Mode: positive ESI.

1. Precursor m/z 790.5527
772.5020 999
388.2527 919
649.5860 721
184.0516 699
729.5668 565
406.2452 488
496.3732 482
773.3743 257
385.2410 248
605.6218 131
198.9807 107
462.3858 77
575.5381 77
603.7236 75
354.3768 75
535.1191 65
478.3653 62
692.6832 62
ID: Tentative composition C42H81NO10P+. tR 44.5 min.

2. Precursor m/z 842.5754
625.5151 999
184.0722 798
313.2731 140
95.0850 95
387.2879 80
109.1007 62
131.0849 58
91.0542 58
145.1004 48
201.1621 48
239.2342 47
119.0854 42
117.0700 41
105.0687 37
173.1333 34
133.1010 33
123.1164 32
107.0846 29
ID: Small ions: 131.0849 C10H11+, 109.1007 C8H13+, 95.0850 C7H11+, 91.0542 C7H7+. tR 43.7 min.

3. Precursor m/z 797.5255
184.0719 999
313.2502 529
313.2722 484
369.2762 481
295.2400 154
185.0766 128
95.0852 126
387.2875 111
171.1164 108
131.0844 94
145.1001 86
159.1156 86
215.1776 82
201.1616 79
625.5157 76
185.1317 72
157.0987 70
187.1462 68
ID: Small ions: 171.1164 C13H15+, 159.1156 C12H15+, 145.1001 C11H13+, 131.0844 C10H11+, 95.0852 C7H11+. tR 43.7 min.

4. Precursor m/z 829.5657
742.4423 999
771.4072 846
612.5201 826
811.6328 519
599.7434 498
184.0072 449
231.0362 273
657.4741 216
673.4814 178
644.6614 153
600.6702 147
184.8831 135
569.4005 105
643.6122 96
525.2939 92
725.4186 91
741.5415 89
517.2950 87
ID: Tentative composition C44H82N2O10P+. A better scan would help confirm this. Much of the strong signal is not assigned to this ion. tR 42.8 min.

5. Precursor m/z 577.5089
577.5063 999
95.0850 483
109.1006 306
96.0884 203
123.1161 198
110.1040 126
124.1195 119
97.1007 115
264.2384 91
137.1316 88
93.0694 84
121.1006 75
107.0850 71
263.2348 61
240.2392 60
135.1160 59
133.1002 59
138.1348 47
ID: Small ions: 137.1316 C10H17+, 135.1160 C10H15+, 133.1002 C10H13+, 123.1161 C9H15+, 121.1006 C9H13+, 109.1006 C8H13+, 107.0850 C8H11+, 97.1007 C7H13+, 95.0850 C7H11+, 93.0694 C7H9+. tR 44.2 min.

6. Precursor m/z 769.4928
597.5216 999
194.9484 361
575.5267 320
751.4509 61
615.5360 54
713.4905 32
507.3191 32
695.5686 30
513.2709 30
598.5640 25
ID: Tentative composition C40H75NaO10P+. A better scan would help confirm this. tR 43.4 min.

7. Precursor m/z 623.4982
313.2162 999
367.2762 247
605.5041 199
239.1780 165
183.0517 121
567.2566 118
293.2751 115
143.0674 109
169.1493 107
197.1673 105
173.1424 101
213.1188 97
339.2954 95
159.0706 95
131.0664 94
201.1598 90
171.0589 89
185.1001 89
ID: Composition C41H67O4+; not identified further. A better scan would help confirm this. tR 43.2 min.

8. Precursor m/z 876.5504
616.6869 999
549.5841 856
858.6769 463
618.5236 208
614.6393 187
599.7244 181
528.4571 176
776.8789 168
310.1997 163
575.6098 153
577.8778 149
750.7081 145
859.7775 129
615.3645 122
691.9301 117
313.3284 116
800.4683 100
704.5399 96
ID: Tentative composition C50H79NNaO10+. This ion alone may not settle the call. Much of the strong signal is not assigned to this ion. tR 42.0 min.

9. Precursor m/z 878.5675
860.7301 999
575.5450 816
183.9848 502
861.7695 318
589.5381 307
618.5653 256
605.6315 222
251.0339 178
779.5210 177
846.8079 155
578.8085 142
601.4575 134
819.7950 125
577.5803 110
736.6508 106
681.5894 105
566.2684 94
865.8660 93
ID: Tentative composition C45H85NO13P+. tR 44.2 min.

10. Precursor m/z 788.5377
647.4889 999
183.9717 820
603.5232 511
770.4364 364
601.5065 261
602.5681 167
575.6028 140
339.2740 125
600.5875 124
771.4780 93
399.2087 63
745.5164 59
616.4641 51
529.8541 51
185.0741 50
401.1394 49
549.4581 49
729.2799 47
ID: Tentative composition C42H79NO10P+. tR 42.7 min.

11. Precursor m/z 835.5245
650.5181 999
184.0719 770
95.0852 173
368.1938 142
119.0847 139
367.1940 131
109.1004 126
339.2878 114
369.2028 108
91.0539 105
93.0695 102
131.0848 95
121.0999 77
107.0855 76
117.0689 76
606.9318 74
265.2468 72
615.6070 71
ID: Small ions: 131.0848 C10H11+, 121.0999 C9H13+, 119.0847 C9H11+, 117.0689 C9H9+, 109.1004 C8H13+, 107.0855 C8H11+, 95.0852 C7H11+, 93.0695 C7H9+, 91.0539 C7H7+. tR 42.0 min.

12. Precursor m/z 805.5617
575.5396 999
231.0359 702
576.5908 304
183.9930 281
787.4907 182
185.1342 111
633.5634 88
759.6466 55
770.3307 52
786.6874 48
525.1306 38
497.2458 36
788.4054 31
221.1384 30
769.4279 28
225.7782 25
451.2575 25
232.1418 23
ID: Tentative composition C42H82N2O10P+. This ion alone may not settle the call. (p = 0.54). tR 43.8 min.
Fragment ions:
- m/z 231.0359 C4H12N2O7P+

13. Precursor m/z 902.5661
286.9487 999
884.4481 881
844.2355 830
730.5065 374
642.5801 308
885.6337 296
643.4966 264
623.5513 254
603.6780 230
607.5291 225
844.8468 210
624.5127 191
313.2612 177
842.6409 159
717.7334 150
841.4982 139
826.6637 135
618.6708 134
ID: Tentative composition C47H85NO13P+. This ion alone may not settle the call. Much of the strong signal is not assigned to this ion. tR 41.9 min.

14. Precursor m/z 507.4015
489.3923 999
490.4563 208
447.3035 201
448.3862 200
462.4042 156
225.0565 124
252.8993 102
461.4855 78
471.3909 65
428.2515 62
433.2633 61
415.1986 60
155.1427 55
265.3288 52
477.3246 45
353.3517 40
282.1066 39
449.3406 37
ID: Losses from the precursor: H2O to 489.3923. Ranked ion formulas (unconfirmed): C31H55O5+ (score 0.54, explains 29%). If right, neutral C31H54O5, [M+H]+. If C31H55O5+: fragment formulas: 489.3923 C31H53O4+, 155.1427 C10H19O+. tR 44.3 min.

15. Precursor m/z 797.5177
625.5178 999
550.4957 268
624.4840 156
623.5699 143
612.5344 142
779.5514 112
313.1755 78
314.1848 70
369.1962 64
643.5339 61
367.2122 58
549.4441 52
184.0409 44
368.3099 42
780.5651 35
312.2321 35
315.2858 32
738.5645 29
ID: Tentative composition C44H76O10P+. tR 42.6 min.

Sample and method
Source: Mus musculus
Sample metadata: strain: C57BL/6J; material: lung; method: LC-MS/MS lipidomics, HSS T3 column, Velos Orbitrap, positive mode
Project: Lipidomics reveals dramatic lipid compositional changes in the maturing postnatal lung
